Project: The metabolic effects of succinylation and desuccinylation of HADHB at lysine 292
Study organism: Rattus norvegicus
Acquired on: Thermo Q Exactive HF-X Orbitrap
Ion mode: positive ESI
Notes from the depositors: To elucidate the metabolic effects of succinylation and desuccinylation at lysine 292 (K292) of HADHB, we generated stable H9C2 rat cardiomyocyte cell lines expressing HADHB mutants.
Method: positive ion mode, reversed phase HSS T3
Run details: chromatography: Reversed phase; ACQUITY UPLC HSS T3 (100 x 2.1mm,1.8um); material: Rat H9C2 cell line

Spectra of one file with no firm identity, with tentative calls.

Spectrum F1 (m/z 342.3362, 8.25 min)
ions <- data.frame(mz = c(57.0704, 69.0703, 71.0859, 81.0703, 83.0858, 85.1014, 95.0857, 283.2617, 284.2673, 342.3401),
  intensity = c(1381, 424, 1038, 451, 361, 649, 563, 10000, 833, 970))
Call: Ion formula C21H44NO2+; adduct and structure open.

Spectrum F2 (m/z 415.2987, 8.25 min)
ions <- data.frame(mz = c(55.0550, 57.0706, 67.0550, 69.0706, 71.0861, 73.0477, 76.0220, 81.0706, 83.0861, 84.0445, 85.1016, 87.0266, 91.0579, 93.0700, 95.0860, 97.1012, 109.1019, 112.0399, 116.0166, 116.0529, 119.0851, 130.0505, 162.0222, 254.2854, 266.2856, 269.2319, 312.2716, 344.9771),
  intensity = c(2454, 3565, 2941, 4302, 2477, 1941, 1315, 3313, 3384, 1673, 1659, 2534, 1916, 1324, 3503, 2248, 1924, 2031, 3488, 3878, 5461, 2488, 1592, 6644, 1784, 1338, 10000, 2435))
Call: Low-mass fragments fit 130.0505 C5H8NO3+, 95.0860 C7H11+, 83.0861 C6H11+, 81.0706 C6H9+, 71.0861 C5H11+, 69.0706 C5H9+, 67.0550 C5H7+, 57.0706 C4H9+. Formula: undetermined. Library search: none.

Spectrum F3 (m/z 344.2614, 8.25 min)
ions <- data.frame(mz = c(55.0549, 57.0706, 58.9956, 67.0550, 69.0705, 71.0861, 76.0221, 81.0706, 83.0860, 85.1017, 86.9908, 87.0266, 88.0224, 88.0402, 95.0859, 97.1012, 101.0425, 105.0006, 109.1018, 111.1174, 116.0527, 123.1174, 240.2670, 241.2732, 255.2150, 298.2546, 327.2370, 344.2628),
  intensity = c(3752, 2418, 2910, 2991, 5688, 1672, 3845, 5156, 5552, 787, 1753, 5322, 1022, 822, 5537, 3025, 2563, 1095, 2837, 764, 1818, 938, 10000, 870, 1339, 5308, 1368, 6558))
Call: Precursor loses NH3 to 327.2370. Likely formula C19H37NO2S ([M+H]+, ion C19H38NO2S+). Likely class: Carboxylic acids and derivatives. Estimated probability 0.98.
Ranked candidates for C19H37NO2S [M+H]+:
- CCCCCCCCCCCCCCCC1NC(C(=O)O)CS1 (in silico): 0.21
- something else: 0.79

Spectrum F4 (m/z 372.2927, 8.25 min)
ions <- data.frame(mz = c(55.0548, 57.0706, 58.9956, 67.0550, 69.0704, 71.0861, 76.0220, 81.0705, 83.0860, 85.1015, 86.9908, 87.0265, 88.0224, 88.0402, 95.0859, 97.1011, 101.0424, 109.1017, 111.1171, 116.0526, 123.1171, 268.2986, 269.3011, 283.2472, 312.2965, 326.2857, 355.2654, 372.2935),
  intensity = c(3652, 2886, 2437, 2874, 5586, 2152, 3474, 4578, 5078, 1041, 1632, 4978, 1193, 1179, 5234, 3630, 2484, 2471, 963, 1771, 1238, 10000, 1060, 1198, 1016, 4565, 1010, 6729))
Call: Likely formula C21H41NO2S ([M+H]+, ion C21H42NO2S+). Likely class: Carboxylic acids and derivatives. Estimated probability 0.92.
Ranked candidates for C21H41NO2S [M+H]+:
- CCCCCCCCCCCCCCCCCC1NC(C(=O)O)CS1 (in silico): 0.20
- something else: 0.80

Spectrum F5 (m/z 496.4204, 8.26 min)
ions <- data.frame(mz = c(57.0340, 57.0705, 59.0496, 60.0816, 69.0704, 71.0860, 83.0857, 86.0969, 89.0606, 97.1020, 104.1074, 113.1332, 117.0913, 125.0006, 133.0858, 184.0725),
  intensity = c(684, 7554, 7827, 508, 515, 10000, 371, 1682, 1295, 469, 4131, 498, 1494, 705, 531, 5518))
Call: Low-mass fragments fit 117.0913 C6H13O2+, 104.1074 C5H14NO+, 89.0606 C4H9O2+, 86.0969 C5H12N+, 71.0860 C5H11+, 59.0496 C3H7O+, 57.0705 C4H9+, 57.0340 C3H5O+. Possible markers: 104.1074 (choline). Formula: undetermined. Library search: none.

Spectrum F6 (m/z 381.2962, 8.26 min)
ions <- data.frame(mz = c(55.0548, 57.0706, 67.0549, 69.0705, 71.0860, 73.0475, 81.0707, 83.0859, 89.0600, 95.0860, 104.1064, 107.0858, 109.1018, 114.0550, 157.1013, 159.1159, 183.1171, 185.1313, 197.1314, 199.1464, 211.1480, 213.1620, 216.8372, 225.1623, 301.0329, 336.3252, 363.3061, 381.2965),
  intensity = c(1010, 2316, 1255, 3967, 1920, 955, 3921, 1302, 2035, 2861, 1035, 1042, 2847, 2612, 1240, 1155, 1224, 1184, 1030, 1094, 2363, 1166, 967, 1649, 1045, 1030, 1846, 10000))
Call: Low-mass fragments fit 114.0550 C5H8NO2+, 109.1018 C8H13+, 95.0860 C7H11+, 89.0600 C4H9O2+, 81.0707 C6H9+, 71.0860 C5H11+, 69.0705 C5H9+, 57.0706 C4H9+. Possible markers: 89.0600 (polyethylene glycol unit). Candidate ion formulas, none certain: C18H41N2O6+, score 0.10. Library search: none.

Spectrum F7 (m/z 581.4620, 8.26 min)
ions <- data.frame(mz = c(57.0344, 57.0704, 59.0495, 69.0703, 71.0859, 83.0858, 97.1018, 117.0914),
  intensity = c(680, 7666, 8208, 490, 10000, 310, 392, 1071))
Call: Best ion formula, uncertain: C31H65O9+. This ion alone may not settle the call. Estimated probability 0.90.

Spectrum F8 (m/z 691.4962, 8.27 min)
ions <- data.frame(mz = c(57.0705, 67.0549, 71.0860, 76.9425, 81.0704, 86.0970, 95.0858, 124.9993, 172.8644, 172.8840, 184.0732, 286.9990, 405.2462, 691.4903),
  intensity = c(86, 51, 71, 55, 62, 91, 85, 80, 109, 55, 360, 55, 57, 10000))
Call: Low-mass fragments fit 95.0858 C7H11+, 86.0970 C5H12N+, 81.0704 C6H9+, 71.0860 C5H11+, 67.0549 C5H7+, 57.0705 C4H9+. Formula: undetermined. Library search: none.

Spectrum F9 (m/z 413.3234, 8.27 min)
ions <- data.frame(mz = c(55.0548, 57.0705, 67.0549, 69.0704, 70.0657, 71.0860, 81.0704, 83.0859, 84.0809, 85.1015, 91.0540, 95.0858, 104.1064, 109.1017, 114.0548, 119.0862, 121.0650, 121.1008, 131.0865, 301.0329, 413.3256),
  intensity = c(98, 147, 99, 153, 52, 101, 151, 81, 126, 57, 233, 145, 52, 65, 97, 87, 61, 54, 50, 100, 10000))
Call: Low-mass fragments fit 95.0858 C7H11+, 91.0540 C7H7+, 84.0809 C5H10N+, 81.0704 C6H9+, 71.0860 C5H11+, 69.0704 C5H9+, 67.0549 C5H7+, 57.0705 C4H9+. Possible markers: 91.0540 (benzyl or tropylium), 84.0809 (lysine or pipecolate immonium). Formula: undetermined. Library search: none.

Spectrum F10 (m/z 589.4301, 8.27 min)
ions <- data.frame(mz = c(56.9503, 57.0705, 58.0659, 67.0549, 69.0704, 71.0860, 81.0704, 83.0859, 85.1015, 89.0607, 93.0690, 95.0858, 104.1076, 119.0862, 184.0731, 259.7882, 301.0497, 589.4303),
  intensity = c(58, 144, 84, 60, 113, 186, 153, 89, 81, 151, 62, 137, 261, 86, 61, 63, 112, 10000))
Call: Likely formula C30H62O9 ([M+Na]+, ion C30H62NaO9+). Likely class: Organooxygen compounds. This ion alone may not settle the call. Estimated probability 0.85.

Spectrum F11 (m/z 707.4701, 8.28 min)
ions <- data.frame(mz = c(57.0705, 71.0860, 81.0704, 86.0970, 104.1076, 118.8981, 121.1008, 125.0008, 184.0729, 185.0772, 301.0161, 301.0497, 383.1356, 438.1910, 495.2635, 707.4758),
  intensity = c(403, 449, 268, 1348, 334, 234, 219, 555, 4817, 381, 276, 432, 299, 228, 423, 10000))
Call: Low-mass fragments fit 104.1076 C5H14NO+, 86.0970 C5H12N+, 81.0704 C6H9+, 71.0860 C5H11+, 57.0705 C4H9+. Formula: undetermined. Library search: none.

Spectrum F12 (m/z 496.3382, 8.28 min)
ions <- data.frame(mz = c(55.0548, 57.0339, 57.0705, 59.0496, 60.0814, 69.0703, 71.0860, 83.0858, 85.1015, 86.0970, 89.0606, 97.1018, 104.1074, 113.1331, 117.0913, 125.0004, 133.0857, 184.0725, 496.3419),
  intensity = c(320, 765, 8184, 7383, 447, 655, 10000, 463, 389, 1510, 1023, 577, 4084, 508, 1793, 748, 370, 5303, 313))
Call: Best ion formula, uncertain: C24H51NO7P+. Likely class: Glycerophospholipids. Estimated probability 0.81.

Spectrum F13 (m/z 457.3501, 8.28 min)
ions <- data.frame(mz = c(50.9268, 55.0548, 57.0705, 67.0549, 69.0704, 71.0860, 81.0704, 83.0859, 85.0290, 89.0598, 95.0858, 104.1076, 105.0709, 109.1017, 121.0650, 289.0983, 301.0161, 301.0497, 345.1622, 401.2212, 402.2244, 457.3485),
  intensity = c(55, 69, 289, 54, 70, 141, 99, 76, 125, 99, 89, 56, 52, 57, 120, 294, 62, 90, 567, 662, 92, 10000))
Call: Low-mass fragments fit 121.0650 C8H9O+, 95.0858 C7H11+, 89.0598 C4H9O2+, 85.0290 C4H5O2+, 83.0859 C6H11+, 81.0704 C6H9+, 71.0860 C5H11+, 57.0705 C4H9+. Formula: undetermined. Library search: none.

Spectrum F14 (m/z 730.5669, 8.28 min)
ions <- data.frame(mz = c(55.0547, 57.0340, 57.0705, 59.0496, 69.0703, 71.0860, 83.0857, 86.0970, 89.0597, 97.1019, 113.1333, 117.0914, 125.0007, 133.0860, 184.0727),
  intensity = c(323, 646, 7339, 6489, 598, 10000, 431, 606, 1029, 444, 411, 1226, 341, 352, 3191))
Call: Low-mass fragments fit 117.0914 C6H13O2+, 89.0597 C4H9O2+, 86.0970 C5H12N+, 71.0860 C5H11+, 69.0703 C5H9+, 59.0496 C3H7O+, 57.0705 C4H9+, 57.0340 C3H5O+. Formula: undetermined. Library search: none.

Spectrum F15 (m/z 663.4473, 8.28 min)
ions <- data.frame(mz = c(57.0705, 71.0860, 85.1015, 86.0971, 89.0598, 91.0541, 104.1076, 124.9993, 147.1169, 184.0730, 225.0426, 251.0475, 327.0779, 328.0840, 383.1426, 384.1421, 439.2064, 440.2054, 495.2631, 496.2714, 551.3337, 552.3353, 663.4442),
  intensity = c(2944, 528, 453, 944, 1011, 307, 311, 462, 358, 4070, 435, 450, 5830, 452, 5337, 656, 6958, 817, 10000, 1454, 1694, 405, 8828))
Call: Low-mass fragments fit 89.0598 C4H9O2+, 86.0971 C5H12N+, 71.0860 C5H11+, 57.0705 C4H9+. Formula: undetermined. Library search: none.
